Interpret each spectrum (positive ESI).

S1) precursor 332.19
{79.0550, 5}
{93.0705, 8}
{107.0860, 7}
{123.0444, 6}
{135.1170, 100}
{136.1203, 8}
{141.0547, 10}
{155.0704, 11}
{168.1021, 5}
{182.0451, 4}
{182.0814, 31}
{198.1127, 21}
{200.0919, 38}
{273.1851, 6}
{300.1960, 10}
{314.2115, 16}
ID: Small ions: 123.0444 C7H7O2+, 107.0860 C8H11+, 93.0705 C7H9+. No formula scored well. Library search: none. It comes off at 2532 s.

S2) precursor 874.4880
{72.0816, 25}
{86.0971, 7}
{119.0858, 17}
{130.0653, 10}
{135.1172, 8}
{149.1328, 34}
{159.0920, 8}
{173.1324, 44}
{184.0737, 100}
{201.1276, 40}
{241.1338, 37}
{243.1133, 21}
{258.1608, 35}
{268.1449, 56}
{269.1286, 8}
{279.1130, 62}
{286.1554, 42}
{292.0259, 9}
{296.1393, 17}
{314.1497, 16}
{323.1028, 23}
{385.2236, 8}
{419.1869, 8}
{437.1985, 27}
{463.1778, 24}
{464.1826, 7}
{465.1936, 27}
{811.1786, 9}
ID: Small ions: 159.0920 C10H11N2+, 130.0653 C9H8N+, 119.0858 C9H11+, 86.0971 C5H12N+, 72.0816 C4H10N+. No formula scored well. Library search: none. It comes off at 2540 s.

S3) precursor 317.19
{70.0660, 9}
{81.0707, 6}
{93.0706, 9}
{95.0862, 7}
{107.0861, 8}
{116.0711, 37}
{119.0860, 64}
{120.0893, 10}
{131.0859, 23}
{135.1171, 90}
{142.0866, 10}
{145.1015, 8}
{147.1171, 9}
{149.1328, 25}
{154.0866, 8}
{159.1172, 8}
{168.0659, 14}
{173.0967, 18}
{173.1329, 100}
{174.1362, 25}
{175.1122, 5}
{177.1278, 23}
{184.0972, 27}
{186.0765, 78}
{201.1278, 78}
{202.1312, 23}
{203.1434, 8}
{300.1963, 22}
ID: Small ions: 159.1172 C12H15+, 147.1171 C11H15+, 145.1015 C11H13+, 131.0859 C10H11+, 119.0860 C9H11+, 116.0711 C5H10NO2+, 107.0861 C8H11+, 95.0862 C7H11+, 93.0706 C7H9+, 81.0707 C6H9+, 70.0660 C4H8N+. No formula scored well. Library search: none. It comes off at 2531 s.

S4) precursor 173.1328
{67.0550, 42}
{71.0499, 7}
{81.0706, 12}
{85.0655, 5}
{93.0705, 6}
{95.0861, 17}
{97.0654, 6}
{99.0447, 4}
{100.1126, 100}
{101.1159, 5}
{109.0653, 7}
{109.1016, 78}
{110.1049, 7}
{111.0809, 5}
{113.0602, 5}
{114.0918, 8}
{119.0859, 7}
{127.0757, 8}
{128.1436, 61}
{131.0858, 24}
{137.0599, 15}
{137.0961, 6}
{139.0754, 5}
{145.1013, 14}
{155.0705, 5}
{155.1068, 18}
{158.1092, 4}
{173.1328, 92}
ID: Small ions: 145.1013 C11H13+, 131.0858 C10H11+, 119.0859 C9H11+, 95.0861 C7H11+, 93.0705 C7H9+, 81.0706 C6H9+, 67.0550 C5H7+. No formula scored well. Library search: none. It comes off at 2540 s.

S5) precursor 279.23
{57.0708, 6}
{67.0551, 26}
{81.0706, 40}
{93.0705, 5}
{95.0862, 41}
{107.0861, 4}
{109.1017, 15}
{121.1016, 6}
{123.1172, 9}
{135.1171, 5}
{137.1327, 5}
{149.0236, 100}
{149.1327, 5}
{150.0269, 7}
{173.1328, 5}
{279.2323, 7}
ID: Small ions: 67.0551 C5H7+, 57.0708 C4H9+. No formula scored well. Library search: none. It comes off at 2542 s.

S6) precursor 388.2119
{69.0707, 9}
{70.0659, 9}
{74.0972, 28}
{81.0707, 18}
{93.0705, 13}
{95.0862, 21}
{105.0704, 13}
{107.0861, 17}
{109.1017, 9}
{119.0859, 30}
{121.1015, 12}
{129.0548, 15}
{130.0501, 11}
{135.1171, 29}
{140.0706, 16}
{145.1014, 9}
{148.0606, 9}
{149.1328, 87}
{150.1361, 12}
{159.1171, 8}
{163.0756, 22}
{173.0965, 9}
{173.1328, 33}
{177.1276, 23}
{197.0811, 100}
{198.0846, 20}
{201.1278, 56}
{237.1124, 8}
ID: Small ions: 159.1171 C12H15+, 145.1014 C11H13+, 130.0501 C5H8NO3+, 121.1015 C9H13+, 119.0859 C9H11+, 109.1017 C8H13+, 107.0861 C8H11+, 105.0704 C8H9+, 95.0862 C7H11+, 93.0705 C7H9+, 81.0707 C6H9+, 74.0972 C4H12N+, 70.0659 C4H8N+, 69.0707 C5H9+. No formula scored well. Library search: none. It comes off at 2542 s.

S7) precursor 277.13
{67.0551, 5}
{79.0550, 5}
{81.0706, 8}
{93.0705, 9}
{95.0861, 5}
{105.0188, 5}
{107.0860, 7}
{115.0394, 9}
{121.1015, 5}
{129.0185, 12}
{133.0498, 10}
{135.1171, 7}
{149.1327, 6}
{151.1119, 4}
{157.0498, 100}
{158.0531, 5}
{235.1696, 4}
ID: Small ions: 115.0394 C5H7O3+, 107.0860 C8H11+, 95.0861 C7H11+, 93.0705 C7H9+, 81.0706 C6H9+, 67.0551 C5H7+. No formula scored well. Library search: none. It comes off at 2538 s.

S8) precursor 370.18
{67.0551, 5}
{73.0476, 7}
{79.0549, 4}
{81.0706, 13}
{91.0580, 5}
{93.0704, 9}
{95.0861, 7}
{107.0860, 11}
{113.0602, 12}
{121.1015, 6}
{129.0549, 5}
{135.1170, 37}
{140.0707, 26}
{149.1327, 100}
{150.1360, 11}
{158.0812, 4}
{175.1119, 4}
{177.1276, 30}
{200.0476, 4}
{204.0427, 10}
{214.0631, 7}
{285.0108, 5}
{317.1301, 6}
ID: Small ions: 121.1015 C9H13+, 113.0602 C6H9O2+, 107.0860 C8H11+, 95.0861 C7H11+, 93.0704 C7H9+, 81.0706 C6H9+, 67.0551 C5H7+. No formula scored well. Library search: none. It comes off at 2541 s.

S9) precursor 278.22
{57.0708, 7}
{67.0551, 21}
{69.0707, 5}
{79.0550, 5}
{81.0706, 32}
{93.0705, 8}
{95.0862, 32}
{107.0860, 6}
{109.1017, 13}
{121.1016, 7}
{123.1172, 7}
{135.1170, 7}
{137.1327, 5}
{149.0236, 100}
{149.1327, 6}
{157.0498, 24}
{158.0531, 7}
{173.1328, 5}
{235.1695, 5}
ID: Tentative composition C18H29O2+. What was isolated is the M+1 isotope of that ion. It comes off at 2540 s.

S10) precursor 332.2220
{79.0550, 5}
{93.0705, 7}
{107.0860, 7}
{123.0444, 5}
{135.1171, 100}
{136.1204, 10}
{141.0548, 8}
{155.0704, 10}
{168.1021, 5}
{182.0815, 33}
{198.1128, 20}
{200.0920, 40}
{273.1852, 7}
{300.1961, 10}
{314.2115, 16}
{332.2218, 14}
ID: Small ions: 123.0444 C7H7O2+, 107.0860 C8H11+, 93.0705 C7H9+. No formula scored well. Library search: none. It comes off at 2539 s.

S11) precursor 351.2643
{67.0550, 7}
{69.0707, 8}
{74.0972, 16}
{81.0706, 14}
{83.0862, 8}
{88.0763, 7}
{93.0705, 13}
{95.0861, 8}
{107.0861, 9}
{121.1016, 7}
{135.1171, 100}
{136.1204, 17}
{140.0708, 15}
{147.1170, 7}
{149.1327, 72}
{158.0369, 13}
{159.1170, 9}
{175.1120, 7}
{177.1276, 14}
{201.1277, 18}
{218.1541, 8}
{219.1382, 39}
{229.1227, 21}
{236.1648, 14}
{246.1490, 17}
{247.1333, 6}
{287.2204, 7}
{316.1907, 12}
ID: Small ions: 159.1170 C12H15+, 147.1170 C11H15+, 121.1016 C9H13+, 107.0861 C8H11+, 95.0861 C7H11+, 93.0705 C7H9+, 88.0763 C4H10NO+, 83.0862 C6H11+, 81.0706 C6H9+, 74.0972 C4H12N+, 69.0707 C5H9+, 67.0550 C5H7+. No formula scored well. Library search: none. It comes off at 2531 s.

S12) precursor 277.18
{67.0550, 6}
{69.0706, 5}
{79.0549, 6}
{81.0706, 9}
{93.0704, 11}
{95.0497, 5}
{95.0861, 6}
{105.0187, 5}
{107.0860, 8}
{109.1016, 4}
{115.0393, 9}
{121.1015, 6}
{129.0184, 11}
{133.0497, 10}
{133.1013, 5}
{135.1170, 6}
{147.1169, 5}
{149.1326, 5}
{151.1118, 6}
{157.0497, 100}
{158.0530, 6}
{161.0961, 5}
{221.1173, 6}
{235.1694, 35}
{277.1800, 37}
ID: Small ions: 133.1013 C10H13+, 121.1015 C9H13+, 115.0393 C5H7O3+, 107.0860 C8H11+, 95.0861 C7H11+, 93.0704 C7H9+, 81.0706 C6H9+, 79.0549 C6H7+, 69.0706 C5H9+, 67.0550 C5H7+. No formula scored well. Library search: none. It comes off at 2543 s.

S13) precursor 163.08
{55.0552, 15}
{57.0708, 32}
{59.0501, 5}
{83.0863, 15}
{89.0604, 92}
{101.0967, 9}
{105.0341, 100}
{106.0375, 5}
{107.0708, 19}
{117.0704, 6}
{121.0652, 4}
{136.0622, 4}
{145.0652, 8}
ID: Small ions: 101.0967 C6H13O+, 89.0604 C4H9O2+, 83.0863 C6H11+, 57.0708 C4H9+. No formula scored well. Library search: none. It comes off at 2536 s.

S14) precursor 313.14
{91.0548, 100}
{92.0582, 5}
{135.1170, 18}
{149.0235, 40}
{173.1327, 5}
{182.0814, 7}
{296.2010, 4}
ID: Small ions: 91.0548 C7H7+. No formula scored well. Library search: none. It comes off at 2543 s.

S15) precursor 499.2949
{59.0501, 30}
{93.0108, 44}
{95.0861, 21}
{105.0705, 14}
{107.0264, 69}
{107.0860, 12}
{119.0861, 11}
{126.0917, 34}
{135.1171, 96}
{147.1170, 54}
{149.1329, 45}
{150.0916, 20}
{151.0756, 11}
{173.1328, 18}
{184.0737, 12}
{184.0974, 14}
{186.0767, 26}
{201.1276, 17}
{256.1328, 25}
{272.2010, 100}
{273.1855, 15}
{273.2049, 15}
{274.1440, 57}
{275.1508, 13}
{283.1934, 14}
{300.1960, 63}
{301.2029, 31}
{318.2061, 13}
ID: Small ions: 147.1170 C11H15+, 126.0917 C7H12NO+, 119.0861 C9H11+, 107.0860 C8H11+, 105.0705 C8H9+, 95.0861 C7H11+, 59.0501 C3H7O+. No formula scored well. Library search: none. It comes off at 2535 s.

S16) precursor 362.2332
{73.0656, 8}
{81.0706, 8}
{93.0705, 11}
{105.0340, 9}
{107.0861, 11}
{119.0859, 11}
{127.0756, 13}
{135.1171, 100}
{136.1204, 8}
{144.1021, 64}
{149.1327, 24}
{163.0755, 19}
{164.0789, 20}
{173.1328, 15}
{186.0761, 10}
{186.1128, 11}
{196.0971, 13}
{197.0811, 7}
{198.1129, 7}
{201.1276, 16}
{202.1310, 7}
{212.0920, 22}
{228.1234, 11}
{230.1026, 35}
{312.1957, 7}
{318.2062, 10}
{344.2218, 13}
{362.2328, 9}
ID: Small ions: 127.0756 C7H11O2+, 119.0859 C9H11+, 107.0861 C8H11+, 93.0705 C7H9+, 81.0706 C6H9+, 73.0656 C4H9O+. No formula scored well. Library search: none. It comes off at 2540 s.

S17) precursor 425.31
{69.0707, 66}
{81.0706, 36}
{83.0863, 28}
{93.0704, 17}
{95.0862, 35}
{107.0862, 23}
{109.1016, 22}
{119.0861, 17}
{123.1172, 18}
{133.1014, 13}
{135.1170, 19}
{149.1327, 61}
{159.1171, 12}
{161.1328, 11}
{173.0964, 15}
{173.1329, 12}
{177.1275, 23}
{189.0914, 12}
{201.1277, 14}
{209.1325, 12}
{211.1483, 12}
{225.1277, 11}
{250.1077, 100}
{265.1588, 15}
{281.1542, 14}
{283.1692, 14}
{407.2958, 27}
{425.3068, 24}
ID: Small ions: 161.1328 C12H17+, 159.1171 C12H15+, 133.1014 C10H13+, 123.1172 C9H15+, 119.0861 C9H11+, 109.1016 C8H13+, 107.0862 C8H11+, 95.0862 C7H11+, 93.0704 C7H9+, 83.0863 C6H11+, 81.0706 C6H9+, 69.0707 C5H9+. No formula scored well. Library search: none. It comes off at 2539 s.

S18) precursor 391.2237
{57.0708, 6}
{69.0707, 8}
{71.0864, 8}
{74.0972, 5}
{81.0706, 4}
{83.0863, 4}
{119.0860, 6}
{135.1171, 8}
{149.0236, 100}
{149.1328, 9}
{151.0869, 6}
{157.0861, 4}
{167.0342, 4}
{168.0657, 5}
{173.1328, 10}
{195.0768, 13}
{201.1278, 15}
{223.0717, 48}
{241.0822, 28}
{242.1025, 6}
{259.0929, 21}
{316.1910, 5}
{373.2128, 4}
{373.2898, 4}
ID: Small ions: 119.0860 C9H11+, 71.0864 C5H11+, 69.0707 C5H9+, 57.0708 C4H9+. No formula scored well. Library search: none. It comes off at 2538 s.

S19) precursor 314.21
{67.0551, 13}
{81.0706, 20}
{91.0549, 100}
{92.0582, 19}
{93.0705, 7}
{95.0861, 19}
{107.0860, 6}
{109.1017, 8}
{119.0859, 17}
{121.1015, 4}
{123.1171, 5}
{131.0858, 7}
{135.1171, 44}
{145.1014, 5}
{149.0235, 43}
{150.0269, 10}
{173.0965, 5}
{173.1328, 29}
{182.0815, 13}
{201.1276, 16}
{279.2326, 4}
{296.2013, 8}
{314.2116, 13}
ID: Small ions: 131.0858 C10H11+, 123.1171 C9H15+, 119.0859 C9H11+, 109.1017 C8H13+, 107.0860 C8H11+, 95.0861 C7H11+, 93.0705 C7H9+, 91.0549 C7H7+, 81.0706 C6H9+, 67.0551 C5H7+. No formula scored well. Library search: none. It comes off at 2531 s.

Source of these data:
Organism or sample type: Aspergillus aculeatus
Acquired on: Q Exactive
Title: FAC-MS A terreus
